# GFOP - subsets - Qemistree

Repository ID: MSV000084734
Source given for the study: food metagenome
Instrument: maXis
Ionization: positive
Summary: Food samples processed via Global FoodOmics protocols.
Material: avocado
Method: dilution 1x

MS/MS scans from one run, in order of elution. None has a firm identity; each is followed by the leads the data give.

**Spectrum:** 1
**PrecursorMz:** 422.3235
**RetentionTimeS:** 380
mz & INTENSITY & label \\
86.0594 & 0.015 &  \\
87.0446 & 0.036 & C4H7O2+ \\
100.0742 & 0.019 &  \\
124.0750 & 0.015 &  \\
128.0695 & 0.366 & C6H10NO2+ \\
129.0727 & 0.028 &  \\
146.0798 & 0.697 & C6H12NO3+ \\
147.0828 & 0.052 &  \\
188.0895 & 0.019 &  \\
278.2461 & 0.039 & C18H32NO+ \\
322.2711 & 0.049 & C20H36NO2+ \\
336.2887 & 0.057 & C21H38NO2+ \\
337.2939 & 0.016 &  \\
362.3034 & 0.014 &  \\
364.2802 & 0.027 &  \\
422.3232 & 1.000 & precursor \\
//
Tentative composition C25H44NO4+.

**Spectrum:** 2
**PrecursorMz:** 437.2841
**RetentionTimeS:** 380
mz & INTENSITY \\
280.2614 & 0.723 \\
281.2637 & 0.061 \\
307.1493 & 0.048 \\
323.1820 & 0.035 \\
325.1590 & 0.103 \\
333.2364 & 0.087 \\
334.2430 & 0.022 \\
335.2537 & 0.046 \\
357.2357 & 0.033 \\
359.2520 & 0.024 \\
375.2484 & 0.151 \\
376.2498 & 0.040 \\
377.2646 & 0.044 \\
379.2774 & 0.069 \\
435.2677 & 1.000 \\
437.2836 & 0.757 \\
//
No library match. Ranked ion formulas (unconfirmed): C20H41N2O8+, score 0.17.

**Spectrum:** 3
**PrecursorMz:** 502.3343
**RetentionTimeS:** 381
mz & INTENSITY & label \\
84.0443 & 0.028 &  \\
114.0545 & 0.096 & C5H8NO2+ \\
130.0497 & 0.150 & C5H8NO3+ \\
142.0487 & 0.239 &  \\
164.0691 & 0.023 &  \\
212.2345 & 0.042 &  \\
278.2456 & 0.046 & C16H33NNaO+ \\
296.2563 & 0.166 &  \\
297.2596 & 0.034 &  \\
324.2511 & 0.251 & C17H35NNaO3+ \\
325.2546 & 0.059 &  \\
341.2762 & 0.233 &  \\
342.2615 & 1.000 &  \\
343.2655 & 0.224 &  \\
344.2684 & 0.022 &  \\
400.2810 & 0.035 &  \\
440.3150 & 0.021 &  \\
500.3329 & 0.074 &  \\
//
Tentative composition C24H49NNaO8+. This ion alone may not settle the call.

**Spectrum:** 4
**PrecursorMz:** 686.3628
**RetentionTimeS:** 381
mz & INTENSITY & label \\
95.0510 & 0.064 & C6H7O+ \\
95.0854 & 0.061 & C7H11+ \\
107.0465 & 0.068 & C2H7N2O3+ \\
107.0847 & 0.046 & C8H11+ \\
113.0590 & 0.059 & C6H9O2+ \\
121.1021 & 0.057 & C9H13+ \\
144.0085 & 0.052 &  \\
149.0949 & 0.052 & C10H13O+ \\
149.1297 & 0.065 & C6H17N2O2+ \\
159.1139 & 0.052 & C7H15N2O2+ \\
162.0204 & 0.231 & C5H8NO3S+ \\
171.1152 & 0.046 & C13H15+ \\
175.1482 & 0.049 & C13H19+ \\
179.0488 & 0.475 &  \\
219.2119 & 0.076 & C16H27+ \\
233.0561 & 0.162 & C11H9N2O4+ \\
290.0760 & 0.057 &  \\
301.2507 & 1.000 &  \\
302.2545 & 0.297 &  \\
308.0899 & 0.160 &  \\
319.2618 & 0.071 &  \\
358.2708 & 0.114 &  \\
375.2491 & 0.139 &  \\
393.2605 & 0.051 &  \\
479.2846 & 0.062 &  \\
499.2916 & 0.065 &  \\
536.3140 & 0.058 &  \\
537.3129 & 0.054 &  \\
593.3186 & 0.046 &  \\
608.3281 & 0.064 & C32H50NO8S+ \\
611.3375 & 0.103 & C31H51N2O8S+ \\
612.3325 & 0.061 & C30H50N3O8S+ \\
665.3602 & 0.060 &  \\
666.3542 & 0.047 &  \\
684.4598 & 0.052 &  \\
686.3657 & 0.081 & precursor \\
//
Likely formula C33H55N3O10S ([M+H]+, ion C33H56N3O10S+). A better scan would help confirm this.

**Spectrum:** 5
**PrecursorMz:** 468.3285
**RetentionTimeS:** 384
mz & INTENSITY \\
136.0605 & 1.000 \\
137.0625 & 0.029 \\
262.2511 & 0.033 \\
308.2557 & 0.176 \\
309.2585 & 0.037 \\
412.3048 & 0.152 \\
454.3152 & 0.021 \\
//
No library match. Ranked ion formulas (unconfirmed): C26H46NO6+, score 0.40.

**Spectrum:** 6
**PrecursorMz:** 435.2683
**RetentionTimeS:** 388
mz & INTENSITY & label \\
81.0337 & 0.007 &  \\
81.0704 & 0.012 & C6H9+ \\
93.0704 & 0.008 &  \\
95.0860 & 0.006 &  \\
119.0852 & 0.007 &  \\
121.1016 & 0.006 &  \\
125.0205 & 0.006 &  \\
126.0551 & 0.007 &  \\
131.0841 & 0.008 &  \\
133.0990 & 0.008 &  \\
136.0606 & 0.045 &  \\
235.1306 & 0.009 &  \\
290.2828 & 0.014 &  \\
291.2861 & 0.007 &  \\
295.1482 & 0.036 & C14H24NaO5+ \\
301.2477 & 0.007 &  \\
307.1912 & 0.007 &  \\
309.1629 & 0.014 &  \\
319.2635 & 0.011 &  \\
321.1638 & 0.016 & C16H26NaO5+ \\
331.2223 & 0.015 & C19H32NaO3+ \\
333.2368 & 0.030 & C19H34NaO3+ \\
334.2749 & 0.005 &  \\
335.1823 & 0.012 & C17H28NaO5+ \\
335.2545 & 0.049 &  \\
336.2859 & 0.041 &  \\
337.2903 & 0.008 &  \\
357.2411 & 0.017 &  \\
359.2542 & 0.032 &  \\
373.2367 & 0.006 &  \\
375.2482 & 0.228 & C21H36NaO4+ \\
376.2517 & 0.073 &  \\
377.2631 & 0.051 & C21H38NaO4+ \\
432.2424 & 0.005 &  \\
433.2534 & 0.089 &  \\
435.2686 & 1.000 & precursor \\
//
Likely formula C23H40O6 ([M+Na]+, ion C23H40NaO6+). A better scan would help confirm this.

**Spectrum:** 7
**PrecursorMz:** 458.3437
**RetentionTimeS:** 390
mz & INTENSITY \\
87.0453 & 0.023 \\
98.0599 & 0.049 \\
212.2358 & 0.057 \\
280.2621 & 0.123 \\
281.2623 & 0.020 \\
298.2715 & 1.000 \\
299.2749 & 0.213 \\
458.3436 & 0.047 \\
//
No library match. Ranked ion formulas (unconfirmed): C25H48NO6+, score 0.80. The first would be C25H47NO6 as [M+H]+. Under C25H48NO6+: main product ions: 298.2715 C18H36NO2+, 280.2621 C18H34NO+, 212.2358 C14H30N+, 98.0599 C5H8NO+.

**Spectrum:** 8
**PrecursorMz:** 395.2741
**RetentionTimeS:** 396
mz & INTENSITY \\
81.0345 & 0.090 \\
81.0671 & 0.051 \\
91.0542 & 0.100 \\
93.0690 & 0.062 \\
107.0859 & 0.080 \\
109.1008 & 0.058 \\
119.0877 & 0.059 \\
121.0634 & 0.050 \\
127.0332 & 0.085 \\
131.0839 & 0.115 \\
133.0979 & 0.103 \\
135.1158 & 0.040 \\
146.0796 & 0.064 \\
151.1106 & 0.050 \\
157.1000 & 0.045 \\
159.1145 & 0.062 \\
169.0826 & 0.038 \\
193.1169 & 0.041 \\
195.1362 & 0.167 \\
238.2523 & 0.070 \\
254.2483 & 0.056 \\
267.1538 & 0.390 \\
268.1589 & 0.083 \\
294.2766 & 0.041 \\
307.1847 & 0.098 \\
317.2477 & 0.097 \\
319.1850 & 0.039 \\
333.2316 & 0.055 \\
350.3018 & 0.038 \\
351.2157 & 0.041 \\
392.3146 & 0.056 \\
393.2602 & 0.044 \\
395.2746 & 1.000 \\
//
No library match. Ranked ion formulas (unconfirmed): C18H39N2O7+, score 0.08. Low-mass fragments fit 146.0796 C6H12NO3+.

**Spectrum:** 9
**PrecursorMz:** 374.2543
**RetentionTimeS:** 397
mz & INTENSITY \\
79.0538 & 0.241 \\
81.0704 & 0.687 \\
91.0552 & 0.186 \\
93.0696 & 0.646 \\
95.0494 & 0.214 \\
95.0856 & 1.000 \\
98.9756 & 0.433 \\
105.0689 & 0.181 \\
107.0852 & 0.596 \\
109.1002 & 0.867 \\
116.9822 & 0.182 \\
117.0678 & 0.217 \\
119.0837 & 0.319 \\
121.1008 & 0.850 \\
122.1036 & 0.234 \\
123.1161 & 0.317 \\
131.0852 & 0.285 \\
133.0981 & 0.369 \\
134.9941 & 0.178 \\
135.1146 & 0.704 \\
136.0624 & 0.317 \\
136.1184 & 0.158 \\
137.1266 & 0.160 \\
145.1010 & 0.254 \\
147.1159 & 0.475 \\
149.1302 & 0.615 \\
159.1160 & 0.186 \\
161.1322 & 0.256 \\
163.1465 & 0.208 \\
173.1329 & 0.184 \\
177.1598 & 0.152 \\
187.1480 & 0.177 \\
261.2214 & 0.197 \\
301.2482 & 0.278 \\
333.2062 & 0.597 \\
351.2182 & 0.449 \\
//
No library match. No confident formula. Low-mass fragments fit 81.0704 C6H9+.

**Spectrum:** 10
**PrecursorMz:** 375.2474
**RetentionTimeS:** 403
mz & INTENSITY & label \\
93.0686 & 0.019 &  \\
95.0857 & 0.042 & C7H11+ \\
105.0712 & 0.020 & C8H9+ \\
107.0826 & 0.025 &  \\
119.0842 & 0.045 &  \\
121.0999 & 0.039 &  \\
133.0989 & 0.031 &  \\
135.1146 & 0.030 &  \\
136.0495 & 0.019 &  \\
145.0987 & 0.019 &  \\
193.1213 & 0.020 &  \\
234.2190 & 0.018 &  \\
315.2290 & 0.093 & C19H32NaO2+ \\
354.2784 & 0.026 &  \\
355.2761 & 0.044 &  \\
373.2323 & 0.042 &  \\
375.2477 & 1.000 & precursor \\
//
Tentative composition C21H36NaO4+. A better scan would help confirm this.

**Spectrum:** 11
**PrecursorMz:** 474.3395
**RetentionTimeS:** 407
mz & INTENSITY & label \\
136.0604 & 1.000 & C5H6N5+ \\
137.0623 & 0.069 &  \\
337.2703 & 0.023 &  \\
414.3192 & 0.136 & C24H40N5O+ \\
415.3221 & 0.042 &  \\
456.3297 & 0.028 &  \\
474.3401 & 0.452 & precursor \\
//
Tentative composition C26H44N5O3+. Likely class: Imidazopyrimidines.

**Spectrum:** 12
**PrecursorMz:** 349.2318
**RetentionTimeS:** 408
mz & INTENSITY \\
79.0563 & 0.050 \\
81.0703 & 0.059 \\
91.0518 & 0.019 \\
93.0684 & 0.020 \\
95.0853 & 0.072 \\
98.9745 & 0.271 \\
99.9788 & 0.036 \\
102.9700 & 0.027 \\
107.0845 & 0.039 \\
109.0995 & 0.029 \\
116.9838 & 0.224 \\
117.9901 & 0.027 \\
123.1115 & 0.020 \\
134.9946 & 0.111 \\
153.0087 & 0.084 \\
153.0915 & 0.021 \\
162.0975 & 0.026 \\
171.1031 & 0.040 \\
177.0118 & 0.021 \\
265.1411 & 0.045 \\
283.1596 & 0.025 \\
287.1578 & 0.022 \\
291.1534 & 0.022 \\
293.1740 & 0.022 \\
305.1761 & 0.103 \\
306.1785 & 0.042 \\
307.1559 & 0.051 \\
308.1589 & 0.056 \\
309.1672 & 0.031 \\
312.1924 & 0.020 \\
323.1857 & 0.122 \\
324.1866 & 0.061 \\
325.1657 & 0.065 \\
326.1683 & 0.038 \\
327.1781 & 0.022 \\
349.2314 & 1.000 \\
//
Composition C19H34NaO4+; not identified further. This ion alone may not settle the call.

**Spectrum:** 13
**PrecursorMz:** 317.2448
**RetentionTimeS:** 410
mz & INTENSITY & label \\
67.0530 & 0.042 & C5H7+ \\
79.0547 & 0.058 & C6H7+ \\
81.0335 & 1.000 & C5H5O+ \\
81.0696 & 0.070 & C6H9+ \\
82.0360 & 0.066 &  \\
91.0538 & 0.067 & C7H7+ \\
93.0707 & 0.074 & C7H9+ \\
95.0486 & 0.133 & C6H7O+ \\
95.0853 & 0.188 & C7H11+ \\
105.0691 & 0.102 & C8H9+ \\
107.0860 & 0.060 & C8H11+ \\
109.1009 & 0.067 & C8H13+ \\
119.0843 & 0.057 & C9H11+ \\
121.0633 & 0.050 & C8H9O+ \\
121.0991 & 0.119 &  \\
129.0686 & 0.077 & C10H9+ \\
131.0849 & 0.099 & C10H11+ \\
133.0998 & 0.167 & C10H13+ \\
135.1153 & 0.056 & C10H15+ \\
143.0827 & 0.059 &  \\
145.0992 & 0.103 & C11H13+ \\
147.0787 & 0.060 & C10H11O+ \\
147.1171 & 0.104 & C11H15+ \\
149.0550 & 0.060 &  \\
149.0926 & 0.045 &  \\
149.1305 & 0.055 & C11H17+ \\
157.0990 & 0.041 &  \\
159.1169 & 0.051 & C12H15+ \\
161.1299 & 0.055 &  \\
169.0995 & 0.060 & C13H13+ \\
175.1086 & 0.067 &  \\
197.1320 & 0.044 &  \\
205.1213 & 0.069 & C13H17O2+ \\
206.1290 & 0.056 &  \\
299.2353 & 0.050 & C21H31O+ \\
317.2416 & 0.069 &  \\
//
Likely formula C21H32O2 ([M+H]+, ion C21H33O2+). A better scan would help confirm this.

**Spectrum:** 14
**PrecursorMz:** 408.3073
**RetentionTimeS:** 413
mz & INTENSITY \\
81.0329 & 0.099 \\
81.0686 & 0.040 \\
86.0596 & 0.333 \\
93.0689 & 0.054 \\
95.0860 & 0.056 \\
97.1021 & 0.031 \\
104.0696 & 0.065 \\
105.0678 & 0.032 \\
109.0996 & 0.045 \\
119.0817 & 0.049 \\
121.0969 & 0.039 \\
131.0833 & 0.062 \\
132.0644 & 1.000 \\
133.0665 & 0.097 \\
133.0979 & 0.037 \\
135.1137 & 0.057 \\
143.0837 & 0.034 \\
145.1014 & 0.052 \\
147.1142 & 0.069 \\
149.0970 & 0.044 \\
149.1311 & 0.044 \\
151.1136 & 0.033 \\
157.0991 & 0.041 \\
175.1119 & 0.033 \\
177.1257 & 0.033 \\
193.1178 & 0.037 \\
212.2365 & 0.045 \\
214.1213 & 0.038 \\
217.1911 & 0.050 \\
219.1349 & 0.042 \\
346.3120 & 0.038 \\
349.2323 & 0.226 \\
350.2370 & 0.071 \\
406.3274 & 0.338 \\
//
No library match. No confident formula. Mass differences fit C3H9N to 349.2323. Low-mass fragments fit 132.0644 C5H10NO3+, 104.0696 C4H10NO2+, 95.0860 C7H11+, 86.0596 C4H8NO+.

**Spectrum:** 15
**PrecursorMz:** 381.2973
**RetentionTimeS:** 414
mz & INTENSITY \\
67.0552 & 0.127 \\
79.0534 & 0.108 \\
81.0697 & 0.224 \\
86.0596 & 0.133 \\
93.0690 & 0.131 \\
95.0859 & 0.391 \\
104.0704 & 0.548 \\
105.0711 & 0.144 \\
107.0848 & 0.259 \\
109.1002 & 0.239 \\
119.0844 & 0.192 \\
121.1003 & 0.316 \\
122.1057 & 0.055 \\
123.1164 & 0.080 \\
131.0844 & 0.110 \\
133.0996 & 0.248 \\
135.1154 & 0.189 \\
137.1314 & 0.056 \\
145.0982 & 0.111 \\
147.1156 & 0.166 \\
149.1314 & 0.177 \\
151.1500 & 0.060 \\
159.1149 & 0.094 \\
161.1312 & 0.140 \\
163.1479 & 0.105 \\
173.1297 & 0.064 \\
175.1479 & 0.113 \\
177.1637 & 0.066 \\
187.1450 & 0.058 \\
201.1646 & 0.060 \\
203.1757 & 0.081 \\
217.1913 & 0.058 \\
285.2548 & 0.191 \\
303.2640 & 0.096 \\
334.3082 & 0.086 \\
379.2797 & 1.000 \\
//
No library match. No confident formula. Low-mass fragments fit 104.0704 C4H10NO2+, 86.0596 C4H8NO+, 67.0552 C5H7+.
